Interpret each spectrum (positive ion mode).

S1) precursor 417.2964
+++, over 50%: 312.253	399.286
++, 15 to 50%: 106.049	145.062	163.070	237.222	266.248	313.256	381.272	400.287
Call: C21H41N2O6+; most likely C21H40N2O6 as [M+H]+. No structure assigned. This scan alone may not settle the call. Retention time: 4.5 min.
Chance of each structure for C21H40N2O6 [M+H]+: 0.09 CCCCCCCCCCCCCC(O)CC(=O)NCC(=O)NC(CO)C(=O)O (in silico); 0.03 CCCCCCCCCCCCCCC(O)C(=O)NCC(=O)NC(CO)C(=O)O (in silico); 0.88 other
Fragment ions: 399.286 C21H39N2O5+ loss of H2O; 312.253 C18H34NO3+ loss of C3H7NO3; 266.248 C17H32NO+ loss of C4H9NO5; 237.222 C16H29O+ loss of C5H12N2O5; 106.049 C3H8NO3+

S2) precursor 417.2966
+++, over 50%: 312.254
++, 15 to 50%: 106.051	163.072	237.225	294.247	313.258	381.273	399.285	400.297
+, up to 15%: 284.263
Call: Best ion formula, uncertain: C21H41N2O6+. This scan alone may not settle the call. Retention time: 4.5 min.
Chance of each structure for C21H40N2O6 [M+H]+: 0.07 CCCCCCCCCCCCCC(O)CC(=O)NCC(=O)NC(CO)C(=O)O (in silico); 0.04 CCCCCCCCCCCCCCC(O)C(=O)NCC(=O)NC(CO)C(=O)O (in silico); 0.89 other
Fragment ions: 399.285 C21H39N2O5+ loss of H2O; 381.273 C21H37N2O4+ loss of 2 H2O; 312.254 C18H34NO3+ loss of C3H7NO3; 106.051 C3H8NO3+

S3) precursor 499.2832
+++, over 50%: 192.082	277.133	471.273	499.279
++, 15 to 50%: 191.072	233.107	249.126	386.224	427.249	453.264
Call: Formula: undetermined. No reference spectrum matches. Retention time: 4.6 min.

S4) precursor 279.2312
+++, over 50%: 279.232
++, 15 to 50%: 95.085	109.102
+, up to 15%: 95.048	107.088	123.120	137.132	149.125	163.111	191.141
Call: Composition C18H31O2+; not identified further. Retention time: 4.7 min.

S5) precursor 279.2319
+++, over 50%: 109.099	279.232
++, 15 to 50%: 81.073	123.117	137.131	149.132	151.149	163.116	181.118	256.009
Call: Composition C18H31O2+; not identified further. Some main peaks are unassigned, so the spectrum may be mixed. Retention time: 4.7 min.

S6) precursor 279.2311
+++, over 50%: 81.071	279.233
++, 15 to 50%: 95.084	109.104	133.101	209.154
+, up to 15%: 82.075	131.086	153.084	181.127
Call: Small ions: 133.101 C10H13+. Formula: undetermined. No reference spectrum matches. Retention time: 4.8 min.

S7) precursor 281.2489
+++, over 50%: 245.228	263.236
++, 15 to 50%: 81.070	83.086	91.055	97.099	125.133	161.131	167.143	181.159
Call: Composition C18H33O2+; not identified further. This scan alone may not settle the call. Retention time: 5.0 min.

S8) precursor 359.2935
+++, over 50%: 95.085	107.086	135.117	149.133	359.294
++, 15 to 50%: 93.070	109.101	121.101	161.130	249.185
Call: Composition C24H39O2+; not identified further. Retention time: 5.2 min.

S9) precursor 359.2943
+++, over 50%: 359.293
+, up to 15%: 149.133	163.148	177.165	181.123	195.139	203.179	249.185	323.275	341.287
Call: Composition C24H39O2+; not identified further. This scan alone may not settle the call. Retention time: 5.2 min.

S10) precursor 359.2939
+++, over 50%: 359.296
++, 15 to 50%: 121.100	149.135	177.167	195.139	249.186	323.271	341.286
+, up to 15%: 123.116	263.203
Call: Small ions: 123.116 C9H15+. Formula: undetermined. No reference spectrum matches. Retention time: 5.2 min.

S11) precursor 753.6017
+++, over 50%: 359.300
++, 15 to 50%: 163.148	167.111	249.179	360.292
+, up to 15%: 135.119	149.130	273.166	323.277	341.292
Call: Composition C48H81O6+; not identified further. Some main peaks are unassigned, so the spectrum may be mixed. Retention time: 5.2 min.

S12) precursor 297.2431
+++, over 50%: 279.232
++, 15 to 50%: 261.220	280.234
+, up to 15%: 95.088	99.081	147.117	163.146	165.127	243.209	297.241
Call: Composition C18H33O3+; not identified further. This scan alone may not settle the call. Retention time: 5.3 min.
Fragment ions: 297.241 precursor; 279.232 C18H31O2+ loss of H2O; 261.220 C18H29O+ loss of 2 H2O; 243.209 C18H27+ loss of 3 H2O; 165.127 C11H17O+ loss of C7H16O2; 147.117 C11H15+ loss of C7H18O3; 99.081 C6H11O+ loss of C12H22O2

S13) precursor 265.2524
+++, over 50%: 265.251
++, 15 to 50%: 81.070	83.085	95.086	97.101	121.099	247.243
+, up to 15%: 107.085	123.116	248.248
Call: Composition C18H33O+; not identified further. Retention time: 5.4 min.

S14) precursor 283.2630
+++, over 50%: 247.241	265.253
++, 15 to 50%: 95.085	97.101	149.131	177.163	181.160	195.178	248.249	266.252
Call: Composition C18H35O2+; not identified further. Retention time: 5.5 min.

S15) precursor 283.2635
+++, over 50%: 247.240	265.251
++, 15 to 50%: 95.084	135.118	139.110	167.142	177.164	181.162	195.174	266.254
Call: Composition C18H35O2+; not identified further. Some main peaks are unassigned, so the spectrum may be mixed. Retention time: 5.5 min.

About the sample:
Sample origin: Homo sapiens
MS platform: maXis
Study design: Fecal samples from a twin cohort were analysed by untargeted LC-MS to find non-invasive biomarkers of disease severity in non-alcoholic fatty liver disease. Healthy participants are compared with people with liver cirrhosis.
Sample: method: reverse phase C18, ESI positive, maXis II; material: feces; clinical group: healthy; extract: methanol-water (1:1)
Study: twin study
